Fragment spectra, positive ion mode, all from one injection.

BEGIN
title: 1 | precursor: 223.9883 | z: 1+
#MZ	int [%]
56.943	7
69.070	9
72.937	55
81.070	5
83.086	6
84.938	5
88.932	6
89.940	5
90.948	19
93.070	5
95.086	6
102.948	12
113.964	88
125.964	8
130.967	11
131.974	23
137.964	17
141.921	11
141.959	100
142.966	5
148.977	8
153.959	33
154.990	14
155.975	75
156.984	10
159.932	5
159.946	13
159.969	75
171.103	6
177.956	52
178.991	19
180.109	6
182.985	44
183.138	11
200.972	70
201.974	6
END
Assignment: Likely inorganic or metal-containing ion. (p = 0.80). Retention time: 413 s.

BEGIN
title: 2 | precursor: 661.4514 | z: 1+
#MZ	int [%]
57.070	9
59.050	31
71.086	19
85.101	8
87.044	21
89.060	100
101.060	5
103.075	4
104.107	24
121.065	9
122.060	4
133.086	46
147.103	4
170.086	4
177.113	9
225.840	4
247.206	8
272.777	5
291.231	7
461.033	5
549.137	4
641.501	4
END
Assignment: [M+H]+ of C35H64O11; best candidate, uncertain: CCCCCCCCCc1ccc(OCCOCCOCCOCCOCCOCCOCCOCCOCCOCCO)cc1. Likely class: Phenol ethers. (p = 0.54). Retention time: 414 s.
Candidates for C35H64O11 [M+H]+, with the chance of each: CCCCCCCCCc1ccc(OCCOCCOCCOCCOCCOCCOCCOCCOCCOCCO)cc1 (54%); CCCCCCCCCc1ccccc1OCCOCCOCCOCCOCCOCCOCCOCCOCCOCCO (5%); none of these (41%)
Peak assignments: 291.231: C19H31O2+; 247.206: C17H27O+; 177.113: C8H17O4+; 133.086: C6H13O3+; 121.065: C8H9O+; 103.075: C5H11O2+; 101.060: C5H9O2+; 89.060: C4H9O2+; 87.044: C4H7O2+; 85.101: C6H13+; 71.086: C5H11+; 59.050: C3H7O+; 57.070: C4H9+

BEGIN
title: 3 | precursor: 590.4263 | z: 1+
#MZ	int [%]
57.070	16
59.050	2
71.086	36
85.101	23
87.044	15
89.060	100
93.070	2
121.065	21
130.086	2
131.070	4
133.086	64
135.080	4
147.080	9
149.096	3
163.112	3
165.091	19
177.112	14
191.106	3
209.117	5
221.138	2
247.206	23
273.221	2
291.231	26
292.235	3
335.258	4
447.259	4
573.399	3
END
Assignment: [M+NH4]+ of C31H56O9; a weak lead is CCCCCCCCCc1ccc(OCCOCCOCCOCCOCCOCCOCCOCCO)cc1 or something close to it. Likely class: Phenol ethers. (p = 0.52). Retention time: 414 s.
Candidates for C31H56O9 [M+NH4]+, with the chance of each: CCCCCCCCCc1ccc(OCCOCCOCCOCCOCCOCCOCCOCCO)cc1 (30%); CCCCCCC(C)(C)c1ccc(OCCOCCOCCOCCOCCOCCOCCOCCO)cc1 (20%); none of these (50%)
Peak assignments: 291.231: C19H31O2+; 247.206: C17H27O+; 209.117: C12H17O3+; 165.091: C10H13O2+; 147.080: C10H11O+; 131.070: C6H11O3+; 121.065: C8H9O+; 87.044: C4H7O2+; 85.101: C6H13+; 71.086: C5H11+; 57.070: C4H9+

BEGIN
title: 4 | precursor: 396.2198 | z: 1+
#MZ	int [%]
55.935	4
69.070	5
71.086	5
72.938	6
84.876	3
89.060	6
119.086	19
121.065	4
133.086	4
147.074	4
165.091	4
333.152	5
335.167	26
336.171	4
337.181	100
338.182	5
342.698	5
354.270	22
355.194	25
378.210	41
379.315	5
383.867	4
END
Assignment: Neutral losses: H2O to 378.210. Fragments with one fitting formula: 119.086 C9H11+, 89.060 C4H9O2+, 71.086 C5H11+. Formula: undetermined. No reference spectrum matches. Retention time: 415 s.

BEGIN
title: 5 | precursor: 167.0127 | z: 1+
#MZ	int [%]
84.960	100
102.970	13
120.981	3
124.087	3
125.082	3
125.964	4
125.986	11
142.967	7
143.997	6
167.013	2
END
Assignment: Likely inorganic or metal-containing ion. (p = 0.80). Retention time: 416 s.

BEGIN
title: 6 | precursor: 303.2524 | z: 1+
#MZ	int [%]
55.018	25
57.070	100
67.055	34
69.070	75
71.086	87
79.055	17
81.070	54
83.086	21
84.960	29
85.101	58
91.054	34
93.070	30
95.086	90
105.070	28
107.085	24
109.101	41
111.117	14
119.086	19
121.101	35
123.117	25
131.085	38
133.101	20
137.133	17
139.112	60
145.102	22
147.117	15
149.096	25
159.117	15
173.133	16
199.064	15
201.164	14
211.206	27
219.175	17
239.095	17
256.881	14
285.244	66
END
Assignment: C17H35O4+; most likely C17H34O4 as [M+H]+. No structure assigned. Likely class: Glycerolipids. (p = 0.99). Retention time: 416 s.
Peak assignments: 219.175: C15H23O+ loss of C2H12O3; 211.206: C14H27O+ loss of C3H8O3; 201.164: C15H21+; 159.117: C12H15+; 149.096: C10H13O+; 147.117: C11H15+; 145.102: C11H13+; 139.112: C9H15O+; 137.133: C10H17+; 133.101: C10H13+; 131.085: C10H11+; 123.117: C9H15+; 121.101: C9H13+; 119.086: C9H11+; 111.117: C8H15+; 109.101: C8H13+; 107.085: C8H11+; 105.070: C8H9+; 95.086: C7H11+; 93.070: C7H9+; 91.054: C7H7+; 85.101: C6H13+; 83.086: C6H11+; 81.070: C6H9+; 79.055: C6H7+; 71.086: C5H11+; 69.070: C5H9+; 67.055: C5H7+; 57.070: C4H9+; 55.018: C3H3O+

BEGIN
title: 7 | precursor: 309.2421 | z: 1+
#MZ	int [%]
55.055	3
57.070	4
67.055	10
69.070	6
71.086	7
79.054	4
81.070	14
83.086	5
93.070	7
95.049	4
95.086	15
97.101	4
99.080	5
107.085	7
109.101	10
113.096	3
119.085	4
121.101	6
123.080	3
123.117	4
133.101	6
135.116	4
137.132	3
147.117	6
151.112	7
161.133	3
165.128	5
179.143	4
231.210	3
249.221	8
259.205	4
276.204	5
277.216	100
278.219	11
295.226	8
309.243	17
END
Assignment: Likely the lipid FA 18:3;O methyl ester (C19H32O3, [M+H]+). (p = 0.72). Retention time: 418 s.
Peak assignments: 309.243: precursor; 295.226: C18H31O3+ loss of CH2; 277.216: C18H29O2+ loss of CH4O; 249.221: C17H29O+ loss of C2H4O2; 179.143: C12H19O+; 165.128: C11H17O+; 151.112: C10H15O+; 147.117: C11H15+; 135.116: C10H15+; 133.101: C10H13+; 123.117: C9H15+; 121.101: C9H13+; 109.101: C8H13+; 107.085: C8H11+; 99.080: C6H11O+; 95.086: C7H11+; 93.070: C7H9+; 83.086: C6H11+; 81.070: C6H9+; 79.054: C6H7+; 71.086: C5H11+; 69.070: C5H9+; 67.055: C5H7+; 57.070: C4H9+

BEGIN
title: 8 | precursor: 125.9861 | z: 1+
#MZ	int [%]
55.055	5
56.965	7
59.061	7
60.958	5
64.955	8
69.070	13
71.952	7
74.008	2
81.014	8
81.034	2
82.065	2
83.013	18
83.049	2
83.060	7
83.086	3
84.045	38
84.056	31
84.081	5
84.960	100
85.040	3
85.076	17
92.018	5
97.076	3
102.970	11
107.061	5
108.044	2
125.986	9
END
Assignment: Likely inorganic or metal-containing ion. A better scan would help confirm this. (p = 0.78). Retention time: 419 s.

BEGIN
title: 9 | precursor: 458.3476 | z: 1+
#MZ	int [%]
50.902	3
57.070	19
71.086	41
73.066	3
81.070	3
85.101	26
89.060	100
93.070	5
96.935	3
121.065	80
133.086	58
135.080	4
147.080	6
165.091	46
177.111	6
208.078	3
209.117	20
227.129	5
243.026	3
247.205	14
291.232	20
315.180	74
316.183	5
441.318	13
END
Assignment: [M+NH4]+ of C25H44O6; a weak lead is CCCCCCCCCc1ccc(OCCOCCOCCOCCOCCO)cc1 or something close to it. Likely class: Benzene and substituted derivatives. (p = 0.51). Retention time: 419 s.
Candidates for C25H44O6 [M+NH4]+, with the chance of each: CCCCCCC(C)(C)c1ccc(OCCOCCOCCOCCOCCO)cc1 (28%); CCCCCCCCCc1ccc(OCCOCCOCCOCCOCCO)cc1 (14%); none of these (58%)
Peak assignments: 315.180: C16H27O6+; 247.205: C17H27O+; 227.129: C12H19O4+; 209.117: C12H17O3+; 165.091: C10H13O2+; 147.080: C10H11O+; 135.080: C9H11O+; 121.065: C8H9O+; 93.070: C7H9+; 85.101: C6H13+; 71.086: C5H11+; 57.070: C4H9+

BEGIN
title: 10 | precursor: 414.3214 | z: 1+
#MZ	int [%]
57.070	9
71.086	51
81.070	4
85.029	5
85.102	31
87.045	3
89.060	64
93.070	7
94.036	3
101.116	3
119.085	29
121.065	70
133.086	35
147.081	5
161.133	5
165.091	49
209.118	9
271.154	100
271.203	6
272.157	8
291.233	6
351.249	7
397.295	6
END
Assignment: [M+NH4]+ of C23H40O5; a weak lead is nonoxynol 4, CCCCCCCCCc1ccc(OCCOCCOCCOCCO)cc1 or something close to it. (p = 0.51). Retention time: 419 s.
Candidates for C23H40O5 [M+NH4]+, with the chance of each: CCCCCCC(C)(C)c1ccc(OCCOCCOCCOCCO)cc1 (30%); nonoxynol 4, CCCCCCCCCc1ccc(OCCOCCOCCOCCO)cc1 (19%); none of these (51%)
Peak assignments: 397.295: C23H41O5+ loss of NH3; 271.154: C14H23O5+; 209.118: C12H17O3+; 165.091: C10H13O2+; 161.133: C12H17+; 147.081: C10H11O+; 121.065: C8H9O+; 119.085: C9H11+; 93.070: C7H9+; 85.102: C6H13+; 85.029: C4H5O2+; 71.086: C5H11+; 57.070: C4H9+

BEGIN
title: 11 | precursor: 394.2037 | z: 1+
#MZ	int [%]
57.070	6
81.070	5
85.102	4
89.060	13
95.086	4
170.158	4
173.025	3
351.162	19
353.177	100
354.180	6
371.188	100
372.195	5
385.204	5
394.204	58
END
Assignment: Fragments with one fitting formula: 89.060 C4H9O2+, 57.070 C4H9+. Formula: undetermined. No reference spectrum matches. Retention time: 420 s.

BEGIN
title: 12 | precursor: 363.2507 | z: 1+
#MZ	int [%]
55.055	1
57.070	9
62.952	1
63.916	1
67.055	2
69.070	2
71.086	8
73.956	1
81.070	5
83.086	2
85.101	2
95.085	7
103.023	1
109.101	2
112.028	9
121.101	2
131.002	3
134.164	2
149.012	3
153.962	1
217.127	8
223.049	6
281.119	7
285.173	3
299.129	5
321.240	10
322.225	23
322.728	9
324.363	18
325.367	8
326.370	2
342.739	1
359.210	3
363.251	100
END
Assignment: Tentative composition C20H36NaO4+. Another ion of the same compound would help confirm this. Retention time: 420 s.

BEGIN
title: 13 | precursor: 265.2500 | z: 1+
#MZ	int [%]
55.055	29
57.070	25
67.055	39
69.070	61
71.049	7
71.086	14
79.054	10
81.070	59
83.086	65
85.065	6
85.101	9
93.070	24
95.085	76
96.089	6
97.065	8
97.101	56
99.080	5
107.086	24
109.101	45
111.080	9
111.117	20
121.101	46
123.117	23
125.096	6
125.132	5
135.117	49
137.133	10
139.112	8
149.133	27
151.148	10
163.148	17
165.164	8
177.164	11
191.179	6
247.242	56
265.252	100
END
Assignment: Fragments with one fitting formula: 85.101 C6H13+, 71.086 C5H11+, 57.070 C4H9+, 55.055 C4H7+. Formula candidates: C16H34NaO+ (score 0.17, explains 83%). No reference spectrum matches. Retention time: 422 s.

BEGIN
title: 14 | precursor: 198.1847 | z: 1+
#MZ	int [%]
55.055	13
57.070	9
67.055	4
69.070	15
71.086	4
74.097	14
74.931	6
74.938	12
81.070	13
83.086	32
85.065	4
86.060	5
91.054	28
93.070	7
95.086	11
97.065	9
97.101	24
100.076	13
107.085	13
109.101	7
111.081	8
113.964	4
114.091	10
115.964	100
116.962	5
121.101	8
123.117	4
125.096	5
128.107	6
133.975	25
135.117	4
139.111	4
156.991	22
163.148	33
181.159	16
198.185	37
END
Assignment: Ion formula C12H24NO+; adduct and structure open. (p = 0.99). Retention time: 423 s.
Peak assignments: 198.185: precursor; 181.159: C12H21O+ loss of NH3; 163.148: C12H19+ loss of H2O + NH3; 135.117: C10H15+ loss of C2H9NO; 128.107: C7H14NO+ loss of C5H10; 125.096: C8H13O+ loss of C4H11N; 121.101: C9H13+ loss of C3H11NO; 114.091: C6H12NO+ loss of C6H12; 111.081: C7H11O+ loss of C5H13N; 109.101: C8H13+ loss of C4H11NO; 107.085: C8H11+ loss of C4H13NO; 100.076: C5H10NO+ loss of C7H14; 97.101: C7H13+; 97.065: C6H9O+; 95.086: C7H11+; 93.070: C7H9+; 91.054: C7H7+; 86.060: C4H8NO+; 83.086: C6H11+; 81.070: C6H9+; 74.097: C4H12N+; 71.086: C5H11+; 69.070: C5H9+; 57.070: C4H9+; 55.055: C4H7+

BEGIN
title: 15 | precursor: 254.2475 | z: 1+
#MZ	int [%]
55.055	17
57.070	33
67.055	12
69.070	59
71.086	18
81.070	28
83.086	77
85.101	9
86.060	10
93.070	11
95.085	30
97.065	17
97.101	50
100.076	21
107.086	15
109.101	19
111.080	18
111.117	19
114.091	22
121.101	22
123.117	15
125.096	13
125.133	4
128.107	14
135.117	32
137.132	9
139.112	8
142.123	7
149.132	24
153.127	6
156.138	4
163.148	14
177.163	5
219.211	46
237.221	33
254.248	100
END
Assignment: C16H32NO+; most likely C16H31NO as [M+H]+. No structure assigned. (p = 0.75). Retention time: 423 s.
Peak assignments: 254.248: precursor; 237.221: C16H29O+ loss of NH3; 219.211: C16H27+ loss of H2O + NH3; 177.163: C13H21+ loss of C3H11NO; 156.138: C9H18NO+ loss of C7H14; 153.127: C10H17O+; 142.123: C8H16NO+; 139.112: C9H15O+; 137.132: C10H17+; 135.117: C10H15+; 128.107: C7H14NO+; 125.133: C9H17+; 125.096: C8H13O+; 123.117: C9H15+; 121.101: C9H13+; 114.091: C6H12NO+; 111.117: C8H15+; 111.080: C7H11O+; 109.101: C8H13+; 107.086: C8H11+; 100.076: C5H10NO+; 97.101: C7H13+; 97.065: C6H9O+; 95.085: C7H11+; 93.070: C7H9+; 86.060: C4H8NO+; 85.101: C6H13+; 83.086: C6H11+; 81.070: C6H9+; 71.086: C5H11+; 69.070: C5H9+; 67.055: C5H7+; 57.070: C4H9+; 55.055: C4H7+

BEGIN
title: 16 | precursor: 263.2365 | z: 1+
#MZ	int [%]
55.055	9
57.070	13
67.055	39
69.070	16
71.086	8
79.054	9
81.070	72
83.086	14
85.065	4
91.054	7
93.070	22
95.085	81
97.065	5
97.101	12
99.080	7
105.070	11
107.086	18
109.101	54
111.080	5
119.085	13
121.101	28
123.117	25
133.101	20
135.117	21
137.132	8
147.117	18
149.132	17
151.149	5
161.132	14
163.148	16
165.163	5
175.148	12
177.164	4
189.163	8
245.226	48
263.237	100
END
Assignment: Ion formula C18H31O+; adduct and structure open. Likely class: Fatty Acyls. (p = 1.00). Retention time: 424 s.
Peak assignments: 263.237: precursor; 245.226: C18H29+ loss of H2O; 189.163: C14H21+ loss of C4H10O; 177.164: C13H21+ loss of C5H10O; 175.148: C13H19+ loss of C5H12O; 165.163: C12H21+ loss of C6H10O; 163.148: C12H19+; 161.132: C12H17+; 151.149: C11H19+; 149.132: C11H17+; 147.117: C11H15+; 137.132: C10H17+; 135.117: C10H15+; 133.101: C10H13+; 123.117: C9H15+; 121.101: C9H13+; 119.085: C9H11+; 111.080: C7H11O+; 109.101: C8H13+; 107.086: C8H11+; 105.070: C8H9+; 99.080: C6H11O+; 97.101: C7H13+; 97.065: C6H9O+; 95.085: C7H11+; 93.070: C7H9+; 91.054: C7H7+; 85.065: C5H9O+; 83.086: C6H11+; 81.070: C6H9+; 79.054: C6H7+; 71.086: C5H11+; 69.070: C5H9+; 67.055: C5H7+; 57.070: C4H9+; 55.055: C4H7+

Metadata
Species: Mus musculus
Acquired on: Q Exactive
Preparation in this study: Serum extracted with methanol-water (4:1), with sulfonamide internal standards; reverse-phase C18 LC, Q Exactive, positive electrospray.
Health: healthy
Material: serum
Treatment: control (no sleep deprivation)
Method: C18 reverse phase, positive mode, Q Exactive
Strain: C57BL/6N
Extract: methanol-water (4:1)
Title: ONR Primary - plasma
Tags: sleep, GNPS, plasma, metabolomics
